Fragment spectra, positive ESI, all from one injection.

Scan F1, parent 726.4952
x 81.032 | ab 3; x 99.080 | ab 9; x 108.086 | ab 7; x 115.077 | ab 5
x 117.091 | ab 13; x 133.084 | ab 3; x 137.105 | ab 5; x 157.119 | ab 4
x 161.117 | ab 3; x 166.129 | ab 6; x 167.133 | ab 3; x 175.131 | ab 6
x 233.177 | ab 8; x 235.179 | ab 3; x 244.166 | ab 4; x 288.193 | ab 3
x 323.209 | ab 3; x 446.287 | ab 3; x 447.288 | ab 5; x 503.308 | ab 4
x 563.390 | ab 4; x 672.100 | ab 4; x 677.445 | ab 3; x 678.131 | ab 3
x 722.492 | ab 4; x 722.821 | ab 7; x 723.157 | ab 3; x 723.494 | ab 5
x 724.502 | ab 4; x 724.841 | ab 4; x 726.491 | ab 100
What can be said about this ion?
Small ions: 161.117 C8H17O3+, 117.091 C6H13O2+. Eluted at 9.2 min.

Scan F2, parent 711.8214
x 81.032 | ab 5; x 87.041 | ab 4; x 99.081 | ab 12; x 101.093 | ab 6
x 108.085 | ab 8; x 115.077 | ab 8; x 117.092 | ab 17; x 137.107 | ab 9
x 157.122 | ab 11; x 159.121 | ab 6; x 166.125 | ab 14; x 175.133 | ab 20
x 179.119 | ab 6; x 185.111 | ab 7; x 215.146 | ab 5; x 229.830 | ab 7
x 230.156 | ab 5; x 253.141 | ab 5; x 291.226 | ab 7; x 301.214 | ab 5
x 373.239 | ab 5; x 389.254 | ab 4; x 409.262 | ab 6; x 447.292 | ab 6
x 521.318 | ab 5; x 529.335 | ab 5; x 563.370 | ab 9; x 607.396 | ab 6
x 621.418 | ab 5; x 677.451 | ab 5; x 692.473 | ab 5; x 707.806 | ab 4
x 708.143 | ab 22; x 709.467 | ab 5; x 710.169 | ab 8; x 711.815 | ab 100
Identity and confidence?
Small ions: 157.122 C9H17O2+, 137.107 C8H13N2+, 99.081 C6H11O+. Eluted at 9.2 min.

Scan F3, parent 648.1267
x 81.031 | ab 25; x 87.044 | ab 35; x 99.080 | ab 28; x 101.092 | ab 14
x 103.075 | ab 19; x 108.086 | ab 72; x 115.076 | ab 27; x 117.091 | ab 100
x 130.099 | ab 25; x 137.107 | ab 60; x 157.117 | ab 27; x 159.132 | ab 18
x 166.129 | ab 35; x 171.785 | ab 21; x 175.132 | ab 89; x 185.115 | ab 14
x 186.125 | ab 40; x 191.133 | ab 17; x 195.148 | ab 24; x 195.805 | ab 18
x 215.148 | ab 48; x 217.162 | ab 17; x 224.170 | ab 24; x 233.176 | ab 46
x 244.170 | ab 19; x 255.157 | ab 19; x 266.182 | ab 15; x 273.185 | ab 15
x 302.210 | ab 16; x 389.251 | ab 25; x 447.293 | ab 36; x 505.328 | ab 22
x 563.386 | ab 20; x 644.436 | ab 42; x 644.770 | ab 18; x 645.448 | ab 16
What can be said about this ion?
Small ions: 137.107 C8H13N2+, 117.091 C6H13O2+, 115.076 C6H11O2+, 87.044 C4H7O2+. Eluted at 9.2 min.

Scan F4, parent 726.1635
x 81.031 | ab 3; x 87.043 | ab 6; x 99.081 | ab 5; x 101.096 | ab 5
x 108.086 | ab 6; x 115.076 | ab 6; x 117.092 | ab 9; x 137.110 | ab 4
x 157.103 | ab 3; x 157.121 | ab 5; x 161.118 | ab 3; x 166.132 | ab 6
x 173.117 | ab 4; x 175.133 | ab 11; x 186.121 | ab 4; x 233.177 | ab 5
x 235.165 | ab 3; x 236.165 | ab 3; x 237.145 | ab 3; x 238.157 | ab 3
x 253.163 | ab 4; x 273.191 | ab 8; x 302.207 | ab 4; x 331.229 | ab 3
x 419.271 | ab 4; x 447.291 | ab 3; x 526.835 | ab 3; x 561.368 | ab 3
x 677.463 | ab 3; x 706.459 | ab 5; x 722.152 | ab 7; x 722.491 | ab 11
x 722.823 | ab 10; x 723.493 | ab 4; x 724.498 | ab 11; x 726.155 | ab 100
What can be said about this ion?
Small ions: 173.117 C9H17O3+, 101.096 C6H13O+, 99.081 C6H11O+. Eluted at 9.2 min.

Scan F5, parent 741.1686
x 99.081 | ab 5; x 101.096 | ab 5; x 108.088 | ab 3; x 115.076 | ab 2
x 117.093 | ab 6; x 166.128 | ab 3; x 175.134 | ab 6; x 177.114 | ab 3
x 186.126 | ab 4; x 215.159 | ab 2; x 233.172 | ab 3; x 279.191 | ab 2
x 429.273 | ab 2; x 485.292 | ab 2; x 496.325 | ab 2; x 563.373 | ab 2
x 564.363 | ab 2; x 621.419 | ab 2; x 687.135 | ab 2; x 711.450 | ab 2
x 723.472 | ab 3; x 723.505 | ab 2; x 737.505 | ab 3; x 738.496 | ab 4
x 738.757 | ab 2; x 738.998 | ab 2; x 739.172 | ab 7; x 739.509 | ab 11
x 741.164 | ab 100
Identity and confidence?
Small ions: 115.076 C6H11O2+, 101.096 C6H13O+, 99.081 C6H11O+. Eluted at 9.3 min.

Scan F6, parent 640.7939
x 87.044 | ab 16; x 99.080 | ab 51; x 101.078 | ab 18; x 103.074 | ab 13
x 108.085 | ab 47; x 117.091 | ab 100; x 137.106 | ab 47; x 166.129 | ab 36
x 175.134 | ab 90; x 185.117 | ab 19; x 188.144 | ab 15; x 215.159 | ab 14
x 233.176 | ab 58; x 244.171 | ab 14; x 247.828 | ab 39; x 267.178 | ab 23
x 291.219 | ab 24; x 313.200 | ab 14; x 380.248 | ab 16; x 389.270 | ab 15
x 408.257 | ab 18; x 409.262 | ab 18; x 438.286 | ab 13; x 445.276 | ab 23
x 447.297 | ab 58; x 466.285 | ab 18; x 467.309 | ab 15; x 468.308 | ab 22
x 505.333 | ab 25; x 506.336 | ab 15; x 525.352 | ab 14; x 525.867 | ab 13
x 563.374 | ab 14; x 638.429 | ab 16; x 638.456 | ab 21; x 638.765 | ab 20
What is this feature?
Small ions: 87.044 C4H7O2+. Eluted at 9.3 min.

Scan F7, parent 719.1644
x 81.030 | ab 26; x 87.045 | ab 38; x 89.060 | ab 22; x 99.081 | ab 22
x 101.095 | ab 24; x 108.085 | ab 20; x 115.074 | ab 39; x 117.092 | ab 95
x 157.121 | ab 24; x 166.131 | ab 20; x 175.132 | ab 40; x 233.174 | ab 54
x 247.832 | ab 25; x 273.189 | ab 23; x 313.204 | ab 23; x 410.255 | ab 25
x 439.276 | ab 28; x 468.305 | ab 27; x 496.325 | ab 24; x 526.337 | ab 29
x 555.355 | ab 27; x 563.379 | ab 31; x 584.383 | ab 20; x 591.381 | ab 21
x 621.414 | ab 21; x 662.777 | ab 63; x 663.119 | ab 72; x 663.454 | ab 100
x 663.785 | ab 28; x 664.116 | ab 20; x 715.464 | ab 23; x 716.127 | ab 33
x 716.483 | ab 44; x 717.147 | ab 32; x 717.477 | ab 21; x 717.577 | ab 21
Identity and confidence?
Ion formula probably C36H31O16+. A better scan would help confirm this. Some main peaks are unassigned, so the spectrum may be mixed. Eluted at 9.3 min.

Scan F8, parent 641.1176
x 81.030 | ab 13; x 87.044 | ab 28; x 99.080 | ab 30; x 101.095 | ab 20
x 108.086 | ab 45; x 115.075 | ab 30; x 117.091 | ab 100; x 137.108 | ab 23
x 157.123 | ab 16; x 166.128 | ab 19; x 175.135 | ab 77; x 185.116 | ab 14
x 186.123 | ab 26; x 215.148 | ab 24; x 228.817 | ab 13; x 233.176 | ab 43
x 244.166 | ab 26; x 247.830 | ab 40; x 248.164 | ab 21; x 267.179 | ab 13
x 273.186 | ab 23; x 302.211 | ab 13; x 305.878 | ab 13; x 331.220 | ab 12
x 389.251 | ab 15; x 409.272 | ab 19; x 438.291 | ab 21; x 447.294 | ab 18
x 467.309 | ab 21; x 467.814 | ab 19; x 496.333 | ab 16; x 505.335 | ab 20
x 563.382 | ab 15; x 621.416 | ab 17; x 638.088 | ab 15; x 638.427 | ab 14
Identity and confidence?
Small ions: 157.123 C9H17O2+, 137.108 C8H13N2+, 117.091 C6H13O2+, 87.044 C4H7O2+. Eluted at 9.3 min.

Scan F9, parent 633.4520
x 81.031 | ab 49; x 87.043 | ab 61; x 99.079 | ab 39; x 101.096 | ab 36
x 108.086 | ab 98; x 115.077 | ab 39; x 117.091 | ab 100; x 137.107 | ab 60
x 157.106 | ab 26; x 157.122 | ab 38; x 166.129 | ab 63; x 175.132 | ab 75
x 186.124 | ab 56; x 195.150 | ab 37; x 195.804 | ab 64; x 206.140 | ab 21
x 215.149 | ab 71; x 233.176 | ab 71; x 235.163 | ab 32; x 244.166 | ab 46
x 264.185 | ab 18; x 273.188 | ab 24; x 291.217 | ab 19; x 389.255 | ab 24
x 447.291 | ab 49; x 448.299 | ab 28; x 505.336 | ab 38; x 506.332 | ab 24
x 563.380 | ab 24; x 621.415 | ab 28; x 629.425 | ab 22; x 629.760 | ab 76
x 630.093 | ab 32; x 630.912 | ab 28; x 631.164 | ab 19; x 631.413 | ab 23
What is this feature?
Small ions: 157.122 C9H17O2+, 137.107 C8H13N2+, 87.043 C4H7O2+. Eluted at 9.3 min.

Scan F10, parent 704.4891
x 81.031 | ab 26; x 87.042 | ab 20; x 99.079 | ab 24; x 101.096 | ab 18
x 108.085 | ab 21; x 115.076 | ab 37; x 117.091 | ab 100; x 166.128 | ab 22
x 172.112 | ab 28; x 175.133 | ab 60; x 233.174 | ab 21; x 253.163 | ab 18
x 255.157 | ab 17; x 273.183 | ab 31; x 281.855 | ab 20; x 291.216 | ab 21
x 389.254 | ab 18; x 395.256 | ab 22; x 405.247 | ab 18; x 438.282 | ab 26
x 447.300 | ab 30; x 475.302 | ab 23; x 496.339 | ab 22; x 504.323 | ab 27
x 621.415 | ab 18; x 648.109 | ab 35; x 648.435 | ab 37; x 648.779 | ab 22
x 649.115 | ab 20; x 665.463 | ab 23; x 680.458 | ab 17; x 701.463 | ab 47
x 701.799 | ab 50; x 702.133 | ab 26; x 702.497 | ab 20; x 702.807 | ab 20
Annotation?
Small ions: 172.112 C12H14N+, 117.091 C6H13O2+, 115.076 C6H11O2+. Eluted at 9.3 min.

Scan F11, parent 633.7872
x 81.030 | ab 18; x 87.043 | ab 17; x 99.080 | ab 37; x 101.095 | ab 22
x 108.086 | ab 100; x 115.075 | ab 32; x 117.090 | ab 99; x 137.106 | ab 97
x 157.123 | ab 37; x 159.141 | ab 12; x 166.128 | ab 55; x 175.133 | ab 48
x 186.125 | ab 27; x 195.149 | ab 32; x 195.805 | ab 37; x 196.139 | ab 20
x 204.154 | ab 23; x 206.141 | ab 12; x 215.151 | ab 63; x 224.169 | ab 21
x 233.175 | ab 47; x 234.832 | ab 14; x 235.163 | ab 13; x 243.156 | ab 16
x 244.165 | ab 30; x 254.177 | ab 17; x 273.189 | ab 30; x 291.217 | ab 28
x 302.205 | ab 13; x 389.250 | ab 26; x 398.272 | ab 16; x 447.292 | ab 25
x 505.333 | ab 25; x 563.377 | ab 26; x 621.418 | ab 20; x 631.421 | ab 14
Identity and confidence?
Small ions: 157.123 C9H17O2+, 87.043 C4H7O2+. Eluted at 9.3 min.

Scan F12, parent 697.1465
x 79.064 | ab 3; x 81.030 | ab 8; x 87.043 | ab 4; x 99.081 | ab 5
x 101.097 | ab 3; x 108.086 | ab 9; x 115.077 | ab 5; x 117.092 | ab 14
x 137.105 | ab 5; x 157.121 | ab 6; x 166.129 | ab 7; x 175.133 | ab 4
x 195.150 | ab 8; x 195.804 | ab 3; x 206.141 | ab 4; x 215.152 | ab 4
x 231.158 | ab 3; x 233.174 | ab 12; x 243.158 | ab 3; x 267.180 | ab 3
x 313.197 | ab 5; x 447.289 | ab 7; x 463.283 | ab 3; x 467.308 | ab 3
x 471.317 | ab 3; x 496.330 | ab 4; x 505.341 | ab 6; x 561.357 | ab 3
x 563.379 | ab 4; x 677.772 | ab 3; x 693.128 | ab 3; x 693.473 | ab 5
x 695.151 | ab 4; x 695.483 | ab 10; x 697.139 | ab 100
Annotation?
Small ions: 101.097 C6H13O+, 99.081 C6H11O+. Eluted at 9.3 min.

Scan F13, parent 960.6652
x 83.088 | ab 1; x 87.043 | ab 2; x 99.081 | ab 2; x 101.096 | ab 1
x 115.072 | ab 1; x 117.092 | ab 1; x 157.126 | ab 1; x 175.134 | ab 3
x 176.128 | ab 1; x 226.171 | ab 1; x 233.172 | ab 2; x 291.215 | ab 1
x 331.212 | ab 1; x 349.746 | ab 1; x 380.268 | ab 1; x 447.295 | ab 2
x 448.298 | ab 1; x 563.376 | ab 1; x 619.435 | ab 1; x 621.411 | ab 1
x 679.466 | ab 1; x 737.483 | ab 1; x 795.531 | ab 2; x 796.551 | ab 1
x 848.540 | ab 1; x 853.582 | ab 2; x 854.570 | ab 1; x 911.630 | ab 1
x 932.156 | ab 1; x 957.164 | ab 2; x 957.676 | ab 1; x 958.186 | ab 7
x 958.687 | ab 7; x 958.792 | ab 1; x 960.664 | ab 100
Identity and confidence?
Small ions: 117.092 C6H13O2+, 101.096 C6H13O+, 99.081 C6H11O+. Eluted at 9.3 min.

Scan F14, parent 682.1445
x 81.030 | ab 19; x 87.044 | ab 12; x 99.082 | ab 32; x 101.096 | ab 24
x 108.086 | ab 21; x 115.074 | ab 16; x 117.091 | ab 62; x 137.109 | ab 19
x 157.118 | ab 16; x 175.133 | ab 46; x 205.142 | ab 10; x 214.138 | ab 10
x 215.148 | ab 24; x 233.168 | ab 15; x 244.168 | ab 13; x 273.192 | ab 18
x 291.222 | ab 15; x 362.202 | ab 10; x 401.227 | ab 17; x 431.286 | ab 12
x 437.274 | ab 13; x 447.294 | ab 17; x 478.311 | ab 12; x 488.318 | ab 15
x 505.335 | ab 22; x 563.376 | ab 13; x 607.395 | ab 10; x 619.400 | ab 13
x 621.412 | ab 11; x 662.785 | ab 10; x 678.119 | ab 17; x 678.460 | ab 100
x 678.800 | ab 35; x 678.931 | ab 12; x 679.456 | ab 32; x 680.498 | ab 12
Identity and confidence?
Small ions: 117.091 C6H13O2+, 101.096 C6H13O+, 87.044 C4H7O2+. Eluted at 9.4 min.

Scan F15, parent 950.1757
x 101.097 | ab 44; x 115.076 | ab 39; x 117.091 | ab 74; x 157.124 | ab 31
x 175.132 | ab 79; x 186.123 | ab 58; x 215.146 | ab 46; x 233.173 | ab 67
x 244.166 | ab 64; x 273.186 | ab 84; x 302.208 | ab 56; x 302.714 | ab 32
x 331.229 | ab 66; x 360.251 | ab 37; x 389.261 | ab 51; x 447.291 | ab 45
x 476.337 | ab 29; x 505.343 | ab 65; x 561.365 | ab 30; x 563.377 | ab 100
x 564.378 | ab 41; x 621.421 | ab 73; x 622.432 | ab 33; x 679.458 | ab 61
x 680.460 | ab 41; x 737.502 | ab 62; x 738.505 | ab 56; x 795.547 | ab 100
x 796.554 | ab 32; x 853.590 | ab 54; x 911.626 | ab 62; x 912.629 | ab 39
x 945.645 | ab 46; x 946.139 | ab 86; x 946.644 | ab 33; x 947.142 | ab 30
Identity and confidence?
Small ions: 117.091 C6H13O2+, 115.076 C6H11O2+, 101.097 C6H13O+. Eluted at 9.4 min.

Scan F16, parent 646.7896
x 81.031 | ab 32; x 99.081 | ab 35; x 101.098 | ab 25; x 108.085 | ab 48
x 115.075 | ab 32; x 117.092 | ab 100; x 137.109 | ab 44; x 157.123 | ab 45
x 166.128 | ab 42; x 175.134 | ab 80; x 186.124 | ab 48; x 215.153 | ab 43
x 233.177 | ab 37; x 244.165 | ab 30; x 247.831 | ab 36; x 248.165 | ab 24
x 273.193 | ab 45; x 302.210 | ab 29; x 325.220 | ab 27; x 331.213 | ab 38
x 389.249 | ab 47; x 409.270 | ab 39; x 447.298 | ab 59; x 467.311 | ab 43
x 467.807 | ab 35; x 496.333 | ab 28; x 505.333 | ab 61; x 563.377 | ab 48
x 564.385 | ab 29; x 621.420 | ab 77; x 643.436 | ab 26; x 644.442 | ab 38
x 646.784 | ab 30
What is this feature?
Small ions: 157.123 C9H17O2+, 117.092 C6H13O2+, 99.081 C6H11O+. Eluted at 9.4 min.
